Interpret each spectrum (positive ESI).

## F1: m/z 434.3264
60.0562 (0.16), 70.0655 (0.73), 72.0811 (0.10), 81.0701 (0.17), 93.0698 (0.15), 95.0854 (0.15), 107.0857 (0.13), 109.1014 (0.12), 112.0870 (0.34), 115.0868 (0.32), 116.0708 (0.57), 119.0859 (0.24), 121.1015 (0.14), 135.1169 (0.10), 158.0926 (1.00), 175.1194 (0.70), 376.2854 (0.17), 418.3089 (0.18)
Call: The ion is C26H44NO4+. This scan alone may not settle the call. tR 290 s.
Peak assignments: m/z 418.3089 C26H42O4+•; m/z 376.2854 C23H38NO3+ loss of C3H6O; m/z 135.1169 C10H15+; m/z 121.1015 C9H13+; m/z 119.0859 C9H11+; m/z 109.1014 C8H13+; m/z 107.0857 C8H11+; m/z 95.0854 C7H11+; m/z 93.0698 C7H9+; m/z 81.0701 C6H9+

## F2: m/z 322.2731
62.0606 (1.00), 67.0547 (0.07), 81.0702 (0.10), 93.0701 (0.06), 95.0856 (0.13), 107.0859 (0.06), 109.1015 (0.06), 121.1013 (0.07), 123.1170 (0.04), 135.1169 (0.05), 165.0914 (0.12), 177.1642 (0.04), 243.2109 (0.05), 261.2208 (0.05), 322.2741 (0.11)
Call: A weak lead: NAE 18:3, C20H35NO2, [M+H]+. tR 290 s.
Peak assignments: m/z 322.2741 precursor; m/z 261.2208 C18H29O+ loss of C2H7NO; m/z 243.2109 C18H27+ loss of C2H9NO2; m/z 177.1642 C13H21+ loss of C7H15NO2; m/z 165.0914 C10H13O2+ loss of C10H23N; m/z 135.1169 C10H15+ loss of C10H21NO2; m/z 123.1170 C9H15+ loss of C11H21NO2; m/z 121.1013 C9H13+; m/z 109.1015 C8H13+; m/z 107.0859 C8H11+; m/z 95.0856 C7H11+; m/z 93.0701 C7H9+; m/z 81.0702 C6H9+; m/z 67.0547 C5H7+; m/z 62.0606 C2H8NO+

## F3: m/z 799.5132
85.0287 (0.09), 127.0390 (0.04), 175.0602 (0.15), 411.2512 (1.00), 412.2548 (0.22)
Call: Ion formula probably C48H72NaO8+. tR 289 s.
Peak assignments: m/z 175.0602 C7H11O5+; m/z 127.0390 C6H7O3+; m/z 85.0287 C4H5O2+

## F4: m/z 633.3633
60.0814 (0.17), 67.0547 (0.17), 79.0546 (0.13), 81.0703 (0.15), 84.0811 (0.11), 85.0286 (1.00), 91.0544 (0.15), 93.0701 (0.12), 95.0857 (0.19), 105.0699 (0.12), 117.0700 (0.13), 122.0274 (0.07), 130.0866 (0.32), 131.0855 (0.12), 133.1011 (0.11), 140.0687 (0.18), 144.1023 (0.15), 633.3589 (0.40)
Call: By mass alone: 144.1023 C7H14NO2+, 133.1011 C10H13+, 131.0855 C10H11+, 130.0866 C6H12NO2+, 117.0700 C9H9+, 105.0699 C8H9+, 95.0857 C7H11+, 93.0701 C7H9+, 91.0544 C7H7+, 85.0286 C4H5O2+, 84.0811 C5H10N+, 81.0703 C6H9+, 79.0546 C6H7+, 67.0547 C5H7+, 60.0814 C3H10N+. tR 292 s.

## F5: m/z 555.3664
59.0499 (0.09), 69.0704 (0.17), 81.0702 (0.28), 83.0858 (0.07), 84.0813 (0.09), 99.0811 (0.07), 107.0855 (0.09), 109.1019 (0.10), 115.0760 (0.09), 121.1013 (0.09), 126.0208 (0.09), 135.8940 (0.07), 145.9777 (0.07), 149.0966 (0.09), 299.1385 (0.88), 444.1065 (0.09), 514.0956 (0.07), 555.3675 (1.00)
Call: By mass alone: 149.0966 C10H13O+, 121.1013 C9H13+, 115.0760 C6H11O2+, 109.1019 C8H13+, 107.0855 C8H11+, 99.0811 C6H11O+, 84.0813 C5H10N+, 83.0858 C6H11+, 81.0702 C6H9+, 69.0704 C5H9+, 59.0499 C3H7O+. tR 291 s.

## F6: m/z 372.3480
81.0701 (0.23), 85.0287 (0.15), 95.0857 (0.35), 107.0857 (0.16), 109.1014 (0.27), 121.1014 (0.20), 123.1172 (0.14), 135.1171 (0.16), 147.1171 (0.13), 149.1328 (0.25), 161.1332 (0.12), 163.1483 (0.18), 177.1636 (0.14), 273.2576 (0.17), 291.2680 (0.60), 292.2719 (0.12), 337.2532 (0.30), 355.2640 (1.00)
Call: By mass alone: 163.1483 C12H19+, 161.1332 C12H17+, 149.1328 C11H17+, 147.1171 C11H15+, 135.1171 C10H15+, 123.1172 C9H15+, 121.1014 C9H13+, 109.1014 C8H13+, 107.0857 C8H11+, 95.0857 C7H11+, 85.0287 C4H5O2+, 81.0701 C6H9+. tR 293 s.

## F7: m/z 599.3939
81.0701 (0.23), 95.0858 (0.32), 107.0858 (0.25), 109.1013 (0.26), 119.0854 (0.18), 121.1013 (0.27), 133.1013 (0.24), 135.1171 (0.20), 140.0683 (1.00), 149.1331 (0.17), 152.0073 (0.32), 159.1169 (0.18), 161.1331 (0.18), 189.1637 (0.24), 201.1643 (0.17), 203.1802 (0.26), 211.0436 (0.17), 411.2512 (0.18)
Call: The ion is C36H55O7+. tR 288 s.
Peak assignments: m/z 411.2512 C26H35O4+ loss of C10H20O3; m/z 203.1802 C15H23+; m/z 201.1643 C15H21+; m/z 189.1637 C14H21+; m/z 161.1331 C12H17+; m/z 159.1169 C12H15+; m/z 149.1331 C11H17+; m/z 135.1171 C10H15+; m/z 133.1013 C10H13+; m/z 121.1013 C9H13+; m/z 119.0854 C9H11+; m/z 109.1013 C8H13+; m/z 107.0858 C8H11+; m/z 95.0858 C7H11+; m/z 81.0701 C6H9+

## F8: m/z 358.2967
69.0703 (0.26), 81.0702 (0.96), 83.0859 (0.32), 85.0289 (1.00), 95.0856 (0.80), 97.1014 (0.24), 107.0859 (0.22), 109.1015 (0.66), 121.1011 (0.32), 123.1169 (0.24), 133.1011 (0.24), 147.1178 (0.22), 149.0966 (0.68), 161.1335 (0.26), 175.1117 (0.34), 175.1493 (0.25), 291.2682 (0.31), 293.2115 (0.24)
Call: Likely formula C20H36O4 ([M+NH4]+, ion C20H40NO4+). This scan alone may not settle the call. tR 292 s.
Peak assignments: m/z 175.1493 C13H19+ loss of C7H21NO4; m/z 175.1117 C12H15O+ loss of C8H25NO3; m/z 161.1335 C12H17+ loss of C8H23NO4; m/z 149.0966 C10H13O+; m/z 147.1178 C11H15+; m/z 133.1011 C10H13+; m/z 123.1169 C9H15+; m/z 121.1011 C9H13+; m/z 109.1015 C8H13+; m/z 107.0859 C8H11+; m/z 97.1014 C7H13+; m/z 95.0856 C7H11+; m/z 85.0289 C4H5O2+; m/z 83.0859 C6H11+; m/z 81.0702 C6H9+; m/z 69.0703 C5H9+

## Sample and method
Source: Mus musculus
MS platform: QExactive
Study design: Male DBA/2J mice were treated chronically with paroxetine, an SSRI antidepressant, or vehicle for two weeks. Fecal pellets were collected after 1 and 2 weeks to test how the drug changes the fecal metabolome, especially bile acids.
Strain: DBA/2J
Time: 2 weeks
Material: feces
Project: Mouse Paroxetine administration
Tags: fecal metabolome, paroxetine, mouse
